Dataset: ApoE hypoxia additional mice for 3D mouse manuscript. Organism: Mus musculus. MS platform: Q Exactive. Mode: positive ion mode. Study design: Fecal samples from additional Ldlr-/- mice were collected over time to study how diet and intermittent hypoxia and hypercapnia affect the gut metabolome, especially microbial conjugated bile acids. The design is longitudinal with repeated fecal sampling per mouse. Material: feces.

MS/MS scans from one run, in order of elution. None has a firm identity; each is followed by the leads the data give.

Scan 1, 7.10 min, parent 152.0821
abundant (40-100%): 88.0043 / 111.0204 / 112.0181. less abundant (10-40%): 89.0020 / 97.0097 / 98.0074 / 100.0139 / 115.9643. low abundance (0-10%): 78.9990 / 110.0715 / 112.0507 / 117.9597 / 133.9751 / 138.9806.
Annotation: Tentative composition C7H10N3O+. The call may need more than this one scan. Some main peaks are unassigned, so the spectrum may be mixed.

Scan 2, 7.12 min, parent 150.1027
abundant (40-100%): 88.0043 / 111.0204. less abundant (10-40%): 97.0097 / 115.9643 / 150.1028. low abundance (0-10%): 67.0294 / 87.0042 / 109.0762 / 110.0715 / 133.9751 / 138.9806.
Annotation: Tentative composition C8H12N3+. The call may need more than this one scan. Some main peaks are unassigned, so the spectrum may be mixed.

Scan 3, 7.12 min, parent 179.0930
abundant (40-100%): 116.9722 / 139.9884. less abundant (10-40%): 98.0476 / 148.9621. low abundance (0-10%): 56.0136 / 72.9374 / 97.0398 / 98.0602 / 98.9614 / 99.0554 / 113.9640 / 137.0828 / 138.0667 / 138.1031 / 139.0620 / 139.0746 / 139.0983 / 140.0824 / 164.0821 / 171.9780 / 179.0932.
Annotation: Tentative composition C8H11N4O+. The call may need more than this one scan. Some main peaks are unassigned, so the spectrum may be mixed.

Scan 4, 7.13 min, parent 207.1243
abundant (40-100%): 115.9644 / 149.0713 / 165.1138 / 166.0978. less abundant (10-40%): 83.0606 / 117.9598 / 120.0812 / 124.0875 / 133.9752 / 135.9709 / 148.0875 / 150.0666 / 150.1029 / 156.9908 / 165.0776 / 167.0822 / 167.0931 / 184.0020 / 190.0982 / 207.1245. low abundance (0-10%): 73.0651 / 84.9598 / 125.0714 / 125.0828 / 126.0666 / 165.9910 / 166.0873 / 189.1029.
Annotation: The ion is C10H15N4O+. A better scan would help confirm this. Confidence 0.97.
Assigned peaks: 73.0651 = C4H9O+; 83.0606 = C4H7N2+; 120.0812 = C8H10N+ loss of C2H5N3O; 124.0875 = C6H10N3+ loss of C4H5NO; 125.0714 = C6H9N2O+ loss of C4H6N2; 125.0828 = C5H9N4+ loss of C5H6O; 126.0666 = C5H8N3O+ loss of C5H7N; 148.0875 = C8H10N3+ loss of C2H5NO; 149.0713 = C8H9N2O+ loss of C2H6N2; 150.0666 = C7H8N3O+ loss of C3H7N; 150.1029 = C8H12N3+ loss of C2H3NO; 165.0776 = C7H9N4O+ loss of C3H6; 165.1138 = C8H13N4+ loss of C2H2O; 166.0978 = C8H12N3O+ loss of C2H3N; 167.0931 = C7H11N4O+ loss of C3H4; 190.0982 = C10H12N3O+ loss of NH3; 207.1245 = C10H15N4O+ (precursor)

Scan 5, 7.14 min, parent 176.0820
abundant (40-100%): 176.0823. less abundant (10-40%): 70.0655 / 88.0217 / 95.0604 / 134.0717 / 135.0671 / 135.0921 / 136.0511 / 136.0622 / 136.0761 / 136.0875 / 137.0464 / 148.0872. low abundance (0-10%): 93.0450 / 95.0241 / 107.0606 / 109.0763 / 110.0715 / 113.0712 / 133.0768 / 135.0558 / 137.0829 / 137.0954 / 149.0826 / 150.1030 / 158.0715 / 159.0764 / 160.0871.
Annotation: Tentative composition C9H10N3O+. Confidence 0.52.
Assigned peaks: 93.0450 = C5H5N2+ loss of C4H5NO; 95.0241 = C4H3N2O+ loss of C5H7N; 95.0604 = C5H7N2+ loss of C4H3NO; 107.0606 = C6H7N2+ loss of C3H3NO; 109.0763 = C6H9N2+ loss of C3HNO; 110.0715 = C5H8N3+ loss of C4H2O; 133.0768 = C8H9N2+ loss of HNCO; 134.0717 = C7H8N3+ loss of C2H2O; 135.0558 = C7H7N2O+ loss of C2H3N; 136.0511 = C6H6N3O+ loss of C3H4; 136.0761 = C8H10NO+ loss of CN2; 148.0872 = C8H10N3+ loss of CO; 158.0715 = C9H8N3+ loss of H2O; 176.0823 = C9H10N3O+ (precursor)

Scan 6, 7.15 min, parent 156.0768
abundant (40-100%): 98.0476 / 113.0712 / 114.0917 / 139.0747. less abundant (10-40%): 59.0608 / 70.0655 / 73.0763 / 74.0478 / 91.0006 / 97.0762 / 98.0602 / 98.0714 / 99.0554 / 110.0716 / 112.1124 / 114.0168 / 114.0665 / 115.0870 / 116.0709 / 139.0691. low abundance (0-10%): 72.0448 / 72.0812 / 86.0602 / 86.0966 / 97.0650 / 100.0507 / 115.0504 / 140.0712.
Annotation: Likely formula C6H9N3O2 ([M+H]+, ion C6H10N3O2+). Confidence 0.73.
Assigned peaks: 59.0608 = C2H7N2+ loss of C4H3NO2; 70.0655 = C4H8N+ loss of C2H2N2O2; 72.0448 = C3H6NO+ loss of C3H4N2O; 72.0812 = C4H10N+ loss of C2N2O2; 73.0763 = C3H9N2+ loss of C3HNO2; 86.0602 = C4H8NO+ loss of C2H2N2O; 97.0762 = C5H9N2+ loss of CHNO2; 98.0602 = C5H8NO+ loss of CH2N2O; 98.0714 = C4H8N3+ loss of C2H2O2; 99.0554 = C4H7N2O+ loss of C2H3NO; 100.0507 = C3H6N3O+ loss of C3H4O; 110.0716 = C5H8N3+ loss of CH2O2; 113.0712 = C5H9N2O+ loss of HNCO; 114.0665 = C4H8N3O+ loss of C2H2O; 115.0504 = C4H7N2O2+ loss of C2H3N; 116.0709 = C5H10NO2+ loss of CN2; 139.0747 = C6H9N3O+•

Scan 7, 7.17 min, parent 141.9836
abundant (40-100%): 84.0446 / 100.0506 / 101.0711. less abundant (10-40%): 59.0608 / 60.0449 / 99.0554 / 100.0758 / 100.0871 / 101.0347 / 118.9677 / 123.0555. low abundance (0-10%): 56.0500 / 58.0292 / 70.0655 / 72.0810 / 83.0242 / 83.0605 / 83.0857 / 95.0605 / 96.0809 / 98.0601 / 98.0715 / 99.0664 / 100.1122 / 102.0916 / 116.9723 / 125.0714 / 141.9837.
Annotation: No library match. Formula: undetermined.

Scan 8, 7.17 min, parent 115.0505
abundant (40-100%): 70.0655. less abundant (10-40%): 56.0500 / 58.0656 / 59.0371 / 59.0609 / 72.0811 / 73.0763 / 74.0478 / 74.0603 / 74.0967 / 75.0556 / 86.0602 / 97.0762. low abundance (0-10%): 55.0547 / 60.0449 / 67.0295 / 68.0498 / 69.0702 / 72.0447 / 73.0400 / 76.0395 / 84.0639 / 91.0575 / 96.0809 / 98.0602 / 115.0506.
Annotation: Tentative composition C4H7N2O2+. The call may need more than this one scan.

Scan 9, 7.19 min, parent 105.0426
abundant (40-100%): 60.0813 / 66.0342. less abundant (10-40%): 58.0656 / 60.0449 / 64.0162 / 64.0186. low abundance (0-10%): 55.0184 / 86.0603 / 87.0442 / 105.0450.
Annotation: The ion is C4H6N2Na+. This ion alone may not settle the call.

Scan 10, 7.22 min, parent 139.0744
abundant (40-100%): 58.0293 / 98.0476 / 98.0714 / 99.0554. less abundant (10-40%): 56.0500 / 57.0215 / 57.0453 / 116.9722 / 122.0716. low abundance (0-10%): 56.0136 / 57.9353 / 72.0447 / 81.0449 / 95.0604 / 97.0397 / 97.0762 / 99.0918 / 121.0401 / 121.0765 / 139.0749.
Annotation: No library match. Formula: undetermined. Fragments with one fitting formula: 122.0716 C6H8N3+, 99.0554 C4H7N2O+, 98.0714 C4H8N3+, 97.0762 C5H9N2+, 97.0397 C4H5N2O+, 95.0604 C5H7N2+, 81.0449 C4H5N2+, 72.0447 C3H6NO+.

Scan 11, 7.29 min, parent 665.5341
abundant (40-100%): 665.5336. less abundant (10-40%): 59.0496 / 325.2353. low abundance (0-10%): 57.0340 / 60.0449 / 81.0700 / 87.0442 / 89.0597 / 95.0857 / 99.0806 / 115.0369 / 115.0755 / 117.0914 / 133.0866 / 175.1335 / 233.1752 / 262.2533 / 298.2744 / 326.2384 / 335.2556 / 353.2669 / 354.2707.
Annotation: Tentative composition C38H74NaO7+.
Assigned peaks: 57.0340 = C3H5O+; 59.0496 = C3H7O+; 81.0700 = C6H9+; 87.0442 = C4H7O2+; 95.0857 = C7H11+; 99.0806 = C6H11O+; 115.0369 = C3H8NaO3+; 115.0755 = C6H11O2+; 117.0914 = C6H13O2+; 175.1335 = C9H19O3+; 233.1752 = C12H25O4+; 325.2353 = C17H34NaO4+; 335.2556 = C19H36NaO3+; 353.2669 = C19H38NaO4+; 665.5336 = C38H74NaO7+ (precursor)

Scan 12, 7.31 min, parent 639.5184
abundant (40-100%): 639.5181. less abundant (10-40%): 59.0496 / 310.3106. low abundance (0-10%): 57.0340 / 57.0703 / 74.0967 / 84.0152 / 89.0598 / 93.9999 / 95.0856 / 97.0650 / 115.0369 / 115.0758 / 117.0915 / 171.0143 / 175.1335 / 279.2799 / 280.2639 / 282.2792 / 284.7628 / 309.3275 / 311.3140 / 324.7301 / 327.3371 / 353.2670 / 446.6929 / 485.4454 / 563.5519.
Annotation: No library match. Formula: undetermined. Fragments with one fitting formula: 117.0915 C6H13O2+, 115.0758 C6H11O2+, 97.0650 C6H9O+, 95.0856 C7H11+, 89.0598 C4H9O2+, 74.0967 C4H12N+, 59.0496 C3H7O+, 57.0703 C4H9+, 57.0340 C3H5O+.

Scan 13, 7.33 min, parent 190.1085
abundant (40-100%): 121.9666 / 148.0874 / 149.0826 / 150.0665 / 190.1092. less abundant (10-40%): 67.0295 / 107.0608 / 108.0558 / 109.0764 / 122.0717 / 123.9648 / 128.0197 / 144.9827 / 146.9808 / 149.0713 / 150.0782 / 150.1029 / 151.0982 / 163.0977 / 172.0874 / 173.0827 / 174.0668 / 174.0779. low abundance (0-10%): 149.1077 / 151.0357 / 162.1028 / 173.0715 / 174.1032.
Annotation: Tentative composition C9H12N5+. Confidence 0.59.
Assigned peaks: 67.0295 = C3H3N2+; 107.0608 = C6H7N2+ loss of C3H5N3; 108.0558 = C5H6N3+ loss of C4H6N2; 109.0764 = C6H9N2+ loss of C3H3N3; 122.0717 = C6H8N3+ loss of C3H4N2; 148.0874 = C8H10N3+ loss of CH2N2; 149.0826 = C7H9N4+ loss of C2H3N; 150.0782 = C6H8N5+ loss of C3H4; 150.1029 = C8H12N3+ loss of CN2; 151.0982 = C7H11N4+ loss of C2HN; 163.0977 = C8H11N4+ loss of HCN; 173.0827 = C9H9N4+ loss of NH3; 174.0779 = C8H8N5+ loss of CH4; 190.1092 = C9H12N5+ (precursor)

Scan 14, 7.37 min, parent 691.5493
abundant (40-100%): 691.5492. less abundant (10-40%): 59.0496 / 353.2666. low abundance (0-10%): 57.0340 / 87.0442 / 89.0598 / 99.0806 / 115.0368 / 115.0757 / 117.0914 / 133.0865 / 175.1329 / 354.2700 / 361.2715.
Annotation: Likely formula C40H76O7 ([M+Na]+, ion C40H76NaO7+). Confidence 0.71.
Assigned peaks: 57.0340 = C3H5O+; 59.0496 = C3H7O+; 87.0442 = C4H7O2+; 99.0806 = C6H11O+; 115.0368 = C3H8NaO3+; 115.0757 = C6H11O2+; 117.0914 = C6H13O2+; 175.1329 = C9H19O3+; 353.2666 = C19H38NaO4+; 361.2715 = C21H38NaO3+; 691.5492 = C40H76NaO7+ (precursor)

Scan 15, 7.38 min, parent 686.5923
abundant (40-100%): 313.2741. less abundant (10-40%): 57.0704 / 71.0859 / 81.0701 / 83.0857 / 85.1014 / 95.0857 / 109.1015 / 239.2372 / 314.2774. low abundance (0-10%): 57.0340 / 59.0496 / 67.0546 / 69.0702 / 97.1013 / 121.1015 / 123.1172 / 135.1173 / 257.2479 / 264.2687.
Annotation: Likely formula C40H76O7 ([M+NH4]+, ion C40H80NO7+). Confidence 0.85.
Assigned peaks: 57.0340 = C3H5O+; 57.0704 = C4H9+; 59.0496 = C3H7O+; 67.0546 = C5H7+; 69.0702 = C5H9+; 71.0859 = C5H11+; 81.0701 = C6H9+; 83.0857 = C6H11+; 85.1014 = C6H13+; 95.0857 = C7H11+; 97.1013 = C7H13+; 109.1015 = C8H13+; 121.1015 = C9H13+; 123.1172 = C9H15+; 135.1173 = C10H15+; 239.2372 = C16H31O+; 257.2479 = C16H33O2+; 264.2687 = C18H34N+; 313.2741 = C19H37O3+

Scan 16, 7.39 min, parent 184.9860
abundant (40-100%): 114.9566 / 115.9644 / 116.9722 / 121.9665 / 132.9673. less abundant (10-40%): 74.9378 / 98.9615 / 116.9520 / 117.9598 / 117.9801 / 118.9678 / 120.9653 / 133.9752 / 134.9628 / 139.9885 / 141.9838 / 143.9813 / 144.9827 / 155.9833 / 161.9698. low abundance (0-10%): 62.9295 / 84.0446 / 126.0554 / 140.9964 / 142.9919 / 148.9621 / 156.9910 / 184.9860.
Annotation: Reads as inorganic or metal-containing ion. Confidence 0.80.

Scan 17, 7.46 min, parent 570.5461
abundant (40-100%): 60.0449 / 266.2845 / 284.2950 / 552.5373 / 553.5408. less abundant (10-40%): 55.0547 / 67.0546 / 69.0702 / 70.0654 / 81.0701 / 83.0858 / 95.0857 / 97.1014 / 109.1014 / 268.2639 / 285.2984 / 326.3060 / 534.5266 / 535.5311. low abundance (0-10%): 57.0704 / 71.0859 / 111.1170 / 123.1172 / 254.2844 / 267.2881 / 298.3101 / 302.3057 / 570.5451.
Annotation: Tentatively the lipid Cer 35:0;O3 (C35H71NO4, [M+H]+). Confidence 0.50.
Assigned peaks: 55.0547 = C4H7+; 57.0704 = C4H9+; 60.0449 = C2H6NO+; 67.0546 = C5H7+; 69.0702 = C5H9+; 70.0654 = C4H8N+; 71.0859 = C5H11+; 81.0701 = C6H9+; 83.0858 = C6H11+; 95.0857 = C7H11+; 97.1014 = C7H13+; 109.1014 = C8H13+; 111.1170 = C8H15+; 123.1172 = C9H15+; 254.2844 = C17H36N+; 266.2845 = C18H36N+; 268.2639 = C17H34NO+; 284.2950 = C18H38NO+; 302.3057 = C18H40NO2+; 326.3060 = C20H40NO2+; 534.5266 = C35H68NO2+ loss of 2 H2O; 552.5373 = C35H70NO3+ loss of H2O; 570.5451 = C35H72NO4+ (precursor)

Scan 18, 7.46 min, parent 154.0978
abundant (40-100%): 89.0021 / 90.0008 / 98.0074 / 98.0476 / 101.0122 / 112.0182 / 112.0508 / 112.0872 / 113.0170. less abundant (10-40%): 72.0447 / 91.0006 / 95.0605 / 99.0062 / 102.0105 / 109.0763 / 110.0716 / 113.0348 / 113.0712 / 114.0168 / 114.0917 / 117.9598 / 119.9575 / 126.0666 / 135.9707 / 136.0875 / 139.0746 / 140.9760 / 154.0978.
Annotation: The ion is C7H12N3O+. Some main peaks are unassigned, so the spectrum may be mixed.

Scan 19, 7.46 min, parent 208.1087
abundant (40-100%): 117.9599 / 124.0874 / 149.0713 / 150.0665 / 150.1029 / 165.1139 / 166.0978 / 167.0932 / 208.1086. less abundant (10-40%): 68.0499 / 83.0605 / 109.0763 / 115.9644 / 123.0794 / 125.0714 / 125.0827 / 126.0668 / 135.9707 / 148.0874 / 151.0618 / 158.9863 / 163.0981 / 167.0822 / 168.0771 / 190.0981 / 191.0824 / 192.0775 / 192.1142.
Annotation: Tentative composition C10H14N3O2+. The call may need more than this one scan. Confidence 0.74.
Assigned peaks: 68.0499 = C4H6N+; 83.0605 = C4H7N2+; 109.0763 = C6H9N2+ loss of C4H5NO2; 123.0794 = C6H9N3+•; 124.0874 = C6H10N3+ loss of C4H4O2; 125.0714 = C6H9N2O+ loss of C4H5NO; 126.0668 = C5H8N3O+ loss of C5H6O; 148.0874 = C8H10N3+ loss of C2H4O2; 149.0713 = C8H9N2O+ loss of C2H5NO; 150.0665 = C7H8N3O+ loss of C3H6O; 150.1029 = C8H12N3+ loss of C2H2O2; 166.0978 = C8H12N3O+ loss of C2H2O; 167.0822 = C8H11N2O2+ loss of C2H3N; 168.0771 = C7H10N3O2+ loss of C3H4; 190.0981 = C10H12N3O+ loss of H2O; 191.0824 = C10H11N2O2+ loss of NH3; 192.0775 = C9H10N3O2+ loss of CH4; 208.1086 = C10H14N3O2+ (precursor)
